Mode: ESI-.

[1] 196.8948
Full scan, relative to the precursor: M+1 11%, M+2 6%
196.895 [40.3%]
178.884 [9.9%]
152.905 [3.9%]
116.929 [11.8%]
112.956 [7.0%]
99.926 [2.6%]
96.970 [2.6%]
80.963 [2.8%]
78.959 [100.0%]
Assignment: Reads as inorganic or metal-containing ion. tR 1.1 min. Collision energy 60.

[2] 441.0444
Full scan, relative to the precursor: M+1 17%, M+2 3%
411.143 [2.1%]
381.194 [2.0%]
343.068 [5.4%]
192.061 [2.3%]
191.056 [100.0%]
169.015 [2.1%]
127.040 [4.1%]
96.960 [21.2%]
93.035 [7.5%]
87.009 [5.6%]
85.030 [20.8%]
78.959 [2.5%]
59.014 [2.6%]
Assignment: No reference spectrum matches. Candidate ion formulas, none certain: C17H19N2O6P2S- (score 0.09, explains 88%). Low-mass fragments fit 93.035 C6H5O-, 87.009 C3H3O3-, 85.030 C4H5O2-. tR 1.2 min. Collision energy 60.

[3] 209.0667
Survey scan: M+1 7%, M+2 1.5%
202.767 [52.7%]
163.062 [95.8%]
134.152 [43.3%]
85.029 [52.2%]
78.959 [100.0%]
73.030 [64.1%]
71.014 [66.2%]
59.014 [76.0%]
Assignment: The ion is C7H13O7-. Class: Organooxygen compounds. tR 1.1 min. Collision energy 60.
Peak formulas, by exact mass: 59.014: C2H3O2-; 71.014: C3H3O2-; 73.030: C3H5O2-; 85.029: C4H5O2-; 163.062: C6H11O5- (loss of CH2O2)

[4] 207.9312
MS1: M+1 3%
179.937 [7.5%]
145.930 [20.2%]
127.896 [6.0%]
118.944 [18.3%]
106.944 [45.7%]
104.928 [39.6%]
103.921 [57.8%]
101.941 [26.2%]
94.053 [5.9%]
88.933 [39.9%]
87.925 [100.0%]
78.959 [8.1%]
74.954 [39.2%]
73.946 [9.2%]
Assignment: Reads as inorganic or metal-containing ion. tR 1.2 min. Collision energy 60.

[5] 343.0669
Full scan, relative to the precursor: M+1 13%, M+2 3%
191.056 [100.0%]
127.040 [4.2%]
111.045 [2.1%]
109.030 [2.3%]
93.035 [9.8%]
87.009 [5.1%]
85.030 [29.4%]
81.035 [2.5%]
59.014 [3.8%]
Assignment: Likely Theogallin, O=C(OC1CC(O)(C(=O)O)CC(O)C1O)c1cc(O)c(O)c(O)c1 or a close isomer (C14H16O10, [M-H]-). tR 1.1 min. Collision energy 60.
Peak formulas, by exact mass: 85.030: C4H5O2-; 87.009: C3H3O3-; 93.035: C6H5O-; 127.040: C6H7O3-; 191.056: C7H11O6-
Ranked candidates for C14H16O10 [M-H]-: O=C(OC1(C(=O)O)CC(O)C(O)C(O)C1)c1cc(O)c(O)c(O)c1: 16%; Theogallin, O=C(OC1CC(O)(C(=O)O)CC(O)C1O)c1cc(O)c(O)c(O)c1: 15%; not listed: 69%

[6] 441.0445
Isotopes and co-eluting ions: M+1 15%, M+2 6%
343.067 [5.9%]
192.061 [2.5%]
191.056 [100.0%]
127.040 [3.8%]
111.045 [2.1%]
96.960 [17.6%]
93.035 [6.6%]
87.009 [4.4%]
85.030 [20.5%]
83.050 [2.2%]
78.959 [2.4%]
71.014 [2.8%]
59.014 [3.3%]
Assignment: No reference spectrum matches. Candidate ion formulas, none certain: C15H22O9PS2- (score 0.13, explains 89%). Low-mass fragments fit 93.035 C6H5O-, 85.030 C4H5O2-. tR 1.0 min. Collision energy 60.

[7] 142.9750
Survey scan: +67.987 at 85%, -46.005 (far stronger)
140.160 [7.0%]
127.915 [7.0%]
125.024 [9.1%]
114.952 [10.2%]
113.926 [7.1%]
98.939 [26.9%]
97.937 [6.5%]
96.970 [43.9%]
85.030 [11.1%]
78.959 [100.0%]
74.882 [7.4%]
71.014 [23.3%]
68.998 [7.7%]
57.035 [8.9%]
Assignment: Ion formula probably CH4O6P-. The call may need more than this one scan. tR 1.1 min. Collision energy 60.
Peak formulas, by exact mass: 78.959: O3P- (loss of CH2O2 + H2O); 96.970: H2O4P- (loss of CH2O2)

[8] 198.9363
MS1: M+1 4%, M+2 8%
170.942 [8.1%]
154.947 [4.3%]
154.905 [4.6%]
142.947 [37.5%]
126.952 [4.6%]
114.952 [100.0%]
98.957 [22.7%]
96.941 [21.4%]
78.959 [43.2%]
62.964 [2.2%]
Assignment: Reads as inorganic or metal-containing ion. tR 1.1 min. Collision energy 60.

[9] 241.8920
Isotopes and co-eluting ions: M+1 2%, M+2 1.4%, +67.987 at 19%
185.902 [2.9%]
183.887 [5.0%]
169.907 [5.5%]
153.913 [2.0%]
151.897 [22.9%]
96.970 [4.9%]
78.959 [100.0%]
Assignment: Reads as inorganic or metal-containing ion. tR 1.2 min. Collision energy 60.

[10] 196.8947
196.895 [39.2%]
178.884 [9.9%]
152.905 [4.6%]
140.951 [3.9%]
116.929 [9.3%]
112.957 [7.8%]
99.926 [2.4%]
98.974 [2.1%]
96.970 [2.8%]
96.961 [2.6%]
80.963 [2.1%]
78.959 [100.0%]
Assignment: Reads as inorganic or metal-containing ion. tR 1.2 min. Collision energy 60.

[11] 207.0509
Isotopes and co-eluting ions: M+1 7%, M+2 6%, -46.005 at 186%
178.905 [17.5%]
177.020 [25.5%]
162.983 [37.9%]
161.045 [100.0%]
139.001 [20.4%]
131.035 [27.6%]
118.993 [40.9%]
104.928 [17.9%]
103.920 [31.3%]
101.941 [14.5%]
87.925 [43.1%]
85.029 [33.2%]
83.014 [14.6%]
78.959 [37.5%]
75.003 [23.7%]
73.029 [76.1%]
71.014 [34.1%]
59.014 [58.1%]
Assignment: The ion is C7H11O7-. Some main peaks are unassigned, so the spectrum may be mixed. tR 1.0 min. Collision energy 60.

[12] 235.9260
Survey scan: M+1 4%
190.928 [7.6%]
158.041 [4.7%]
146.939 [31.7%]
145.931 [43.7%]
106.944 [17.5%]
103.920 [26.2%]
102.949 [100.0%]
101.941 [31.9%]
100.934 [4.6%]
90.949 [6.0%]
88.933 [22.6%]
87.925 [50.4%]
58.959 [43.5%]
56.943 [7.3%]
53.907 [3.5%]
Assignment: Reads as inorganic or metal-containing ion. tR 1.2 min. Collision energy 60.

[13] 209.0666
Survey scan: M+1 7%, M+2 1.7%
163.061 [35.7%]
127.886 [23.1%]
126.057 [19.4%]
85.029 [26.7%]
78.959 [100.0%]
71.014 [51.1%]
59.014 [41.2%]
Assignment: The ion is C7H13O7-. tR 1.3 min. Collision energy 60.
Peak formulas, by exact mass: 59.014: C2H3O2-; 71.014: C3H3O2-; 85.029: C4H5O2-; 163.061: C6H11O5- (loss of CH2O2)

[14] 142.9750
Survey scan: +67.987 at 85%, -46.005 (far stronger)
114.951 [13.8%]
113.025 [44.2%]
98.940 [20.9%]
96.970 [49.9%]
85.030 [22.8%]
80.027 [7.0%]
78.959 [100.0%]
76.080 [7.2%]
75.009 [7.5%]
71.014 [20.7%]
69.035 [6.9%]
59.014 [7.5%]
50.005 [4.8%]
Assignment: Ion formula probably CH4O6P-. The call may need more than this one scan. tR 1.2 min. Collision energy 60.
Peak formulas, by exact mass: 78.959: O3P- (loss of CH2O2 + H2O); 96.970: H2O4P- (loss of CH2O2)

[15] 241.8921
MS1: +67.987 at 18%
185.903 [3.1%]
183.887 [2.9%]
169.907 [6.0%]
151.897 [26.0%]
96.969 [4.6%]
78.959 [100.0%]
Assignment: Reads as inorganic or metal-containing ion. tR 1.1 min. Collision energy 60.

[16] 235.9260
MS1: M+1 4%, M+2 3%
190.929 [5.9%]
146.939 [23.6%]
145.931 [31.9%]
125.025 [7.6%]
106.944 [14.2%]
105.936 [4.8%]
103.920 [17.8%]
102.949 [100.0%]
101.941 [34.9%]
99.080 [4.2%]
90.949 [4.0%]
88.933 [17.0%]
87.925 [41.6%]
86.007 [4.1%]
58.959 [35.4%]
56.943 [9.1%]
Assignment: Reads as inorganic or metal-containing ion. tR 1.0 min. Collision energy 60.

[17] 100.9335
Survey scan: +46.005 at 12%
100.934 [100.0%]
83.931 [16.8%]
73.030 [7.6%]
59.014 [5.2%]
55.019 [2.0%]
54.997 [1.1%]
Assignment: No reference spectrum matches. No confident formula. tR 1.2 min. Collision energy 60.

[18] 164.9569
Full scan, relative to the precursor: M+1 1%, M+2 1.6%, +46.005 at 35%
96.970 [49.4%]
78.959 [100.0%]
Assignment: [M+Na-2H]- of CH5O6P; a weak lead is dihydroxymethyl dihydrogen phosphate, O=P(O)(O)OC(O)O or something close to it. This ion alone may not settle the call. tR 1.1 min. Collision energy 60.
Peak formulas, by exact mass: 78.959: O3P- (loss of CH3NaO3); 96.970: H2O4P- (loss of CHNaO2)

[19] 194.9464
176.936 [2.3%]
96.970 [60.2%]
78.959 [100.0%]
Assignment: Reads as inorganic or metal-containing ion. tR 1.1 min. Collision energy 60.

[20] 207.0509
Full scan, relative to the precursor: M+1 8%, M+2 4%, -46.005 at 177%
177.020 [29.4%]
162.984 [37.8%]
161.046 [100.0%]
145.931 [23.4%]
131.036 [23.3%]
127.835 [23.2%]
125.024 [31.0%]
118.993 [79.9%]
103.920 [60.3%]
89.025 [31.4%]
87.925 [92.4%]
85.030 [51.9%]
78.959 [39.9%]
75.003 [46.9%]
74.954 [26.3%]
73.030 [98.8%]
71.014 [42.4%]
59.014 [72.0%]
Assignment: The ion is C7H11O7-. Some main peaks are unassigned, so the spectrum may be mixed. tR 1.2 min. Collision energy 60.

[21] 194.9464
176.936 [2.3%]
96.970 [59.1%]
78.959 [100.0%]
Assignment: Reads as inorganic or metal-containing ion. tR 1.0 min. Collision energy 60.

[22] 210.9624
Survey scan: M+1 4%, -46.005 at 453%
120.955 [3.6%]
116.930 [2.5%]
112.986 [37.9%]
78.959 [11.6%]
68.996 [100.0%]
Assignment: Reads as inorganic or metal-containing ion. tR 1.2 min. Collision energy 60.

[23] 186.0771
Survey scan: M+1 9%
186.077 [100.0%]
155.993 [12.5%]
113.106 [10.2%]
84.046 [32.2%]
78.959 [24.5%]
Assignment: Ion C8H12NO4-, likely [M-H]- of C8H13NO4; structure open. tR 1.2 min. Collision energy 60.

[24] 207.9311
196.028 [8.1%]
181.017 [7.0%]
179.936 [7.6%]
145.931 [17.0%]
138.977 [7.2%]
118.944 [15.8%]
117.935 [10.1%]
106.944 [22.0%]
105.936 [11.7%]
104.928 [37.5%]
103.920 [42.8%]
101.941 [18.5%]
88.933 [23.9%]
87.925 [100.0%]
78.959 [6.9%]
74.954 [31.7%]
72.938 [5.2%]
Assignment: Reads as inorganic or metal-containing ion. tR 1.0 min. Collision energy 60.

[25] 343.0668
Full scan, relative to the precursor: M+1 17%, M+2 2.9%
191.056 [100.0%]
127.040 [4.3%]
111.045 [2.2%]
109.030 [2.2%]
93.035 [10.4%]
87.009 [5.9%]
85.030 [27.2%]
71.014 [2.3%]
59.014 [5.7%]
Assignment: Likely Theogallin, O=C(OC1CC(O)(C(=O)O)CC(O)C1O)c1cc(O)c(O)c(O)c1 or a close isomer (C14H16O10, [M-H]-). Class: Organooxygen compounds. tR 1.2 min. Collision energy 60.
Peak formulas, by exact mass: 59.014: C2H3O2-; 85.030: C4H5O2-; 87.009: C3H3O3-; 93.035: C6H5O-; 127.040: C6H7O3-; 191.056: C7H11O6-
Ranked candidates for C14H16O10 [M-H]-: O=C(OC1(C(=O)O)CC(O)C(O)C(O)C1)c1cc(O)c(O)c(O)c1: 16%; Theogallin, O=C(OC1CC(O)(C(=O)O)CC(O)C1O)c1cc(O)c(O)c(O)c1: 15%; not listed: 69%

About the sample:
Instrument: Thermo Q Exactive Orbitrap
Study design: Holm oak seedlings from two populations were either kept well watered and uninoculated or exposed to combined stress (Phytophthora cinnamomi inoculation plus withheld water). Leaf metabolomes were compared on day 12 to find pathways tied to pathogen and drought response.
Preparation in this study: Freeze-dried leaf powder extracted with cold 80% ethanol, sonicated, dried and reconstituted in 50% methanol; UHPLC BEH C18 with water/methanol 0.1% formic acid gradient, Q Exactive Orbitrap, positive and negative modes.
Method: negative mode
Run type: pooled QC
Sample metadata: chromatography: Reversed phase; ACQUITY UPLC BEH C18 (100 x 2.1mm,1.7um); material: Plant
Data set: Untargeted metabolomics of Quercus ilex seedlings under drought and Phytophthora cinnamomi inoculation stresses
